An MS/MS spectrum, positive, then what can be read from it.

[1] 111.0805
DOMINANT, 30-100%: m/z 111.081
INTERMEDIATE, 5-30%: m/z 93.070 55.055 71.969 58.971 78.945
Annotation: C7H11O+; most likely C7H10O as [M+H]+. No structure assigned. It comes off at 11.0 min.
Peak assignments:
  55.055: C4H7+ loss of C3H4O
  93.070: C7H9+ loss of H2O
  111.081: precursor
Candidates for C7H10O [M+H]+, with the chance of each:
  0.24 4-Methylcyclohex-3-en-1-one, CC1=CCC(=O)CC1
  0.05 2-methylcyclohex-2-en-1-one, CC1=CCCCC1=O
  0.04 2-methyl-3-propylidenecyclopropan-1-one, CCC=C1C(=O)C1C
  0.03 2-methylcyclopent-3-ene-1-carbaldehyde, CC1C=CCC1C=O
  0.64 other

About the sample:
Acquired on: Q Exactive
Run type: blank
Method: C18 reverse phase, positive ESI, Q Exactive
Project: SD Zoo - Rhino fecal samples 2019
Keywords: Rhino, fecal
